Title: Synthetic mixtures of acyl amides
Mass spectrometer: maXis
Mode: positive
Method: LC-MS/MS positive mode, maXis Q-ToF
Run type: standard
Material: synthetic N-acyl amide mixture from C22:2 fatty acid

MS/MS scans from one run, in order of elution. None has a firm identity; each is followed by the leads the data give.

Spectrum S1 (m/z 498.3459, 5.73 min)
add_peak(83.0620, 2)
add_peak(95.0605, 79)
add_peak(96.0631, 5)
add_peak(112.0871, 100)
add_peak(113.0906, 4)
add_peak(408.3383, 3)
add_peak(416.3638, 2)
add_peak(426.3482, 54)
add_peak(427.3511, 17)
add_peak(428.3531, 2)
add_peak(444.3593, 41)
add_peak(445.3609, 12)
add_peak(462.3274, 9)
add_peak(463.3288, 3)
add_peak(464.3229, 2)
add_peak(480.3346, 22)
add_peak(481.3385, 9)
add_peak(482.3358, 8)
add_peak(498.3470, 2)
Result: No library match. No confident formula. Precursor loses H2O to 480.3346. By mass alone: 112.0871 C5H10N3+, 95.0605 C5H7N2+.

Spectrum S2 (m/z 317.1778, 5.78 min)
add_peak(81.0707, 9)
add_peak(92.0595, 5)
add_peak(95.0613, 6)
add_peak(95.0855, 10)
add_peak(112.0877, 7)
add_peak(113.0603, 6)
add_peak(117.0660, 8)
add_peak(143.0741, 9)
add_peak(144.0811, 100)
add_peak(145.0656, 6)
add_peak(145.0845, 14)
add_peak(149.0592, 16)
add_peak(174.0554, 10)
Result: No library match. No confident formula. By mass alone: 117.0660 C4H9N2O2+, 113.0603 C6H9O2+, 95.0855 C7H11+, 95.0613 C5H7N2+, 81.0707 C6H9+.

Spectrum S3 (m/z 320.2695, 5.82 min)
add_peak(95.0613, 29) "C5H7N2+"
add_peak(95.0858, 6) "C7H11+"
add_peak(112.0874, 27) "C5H10N3+"
add_peak(117.0682, 5)
add_peak(130.0648, 6) "C9H8N+"
add_peak(144.0814, 100)
add_peak(145.0819, 10)
add_peak(160.1131, 4) "C11H14N+"
add_peak(184.1145, 5)
add_peak(193.0845, 5)
add_peak(231.1132, 5)
Result: Best ion formula, uncertain: C19H34N3O+. This scan alone may not settle the call.
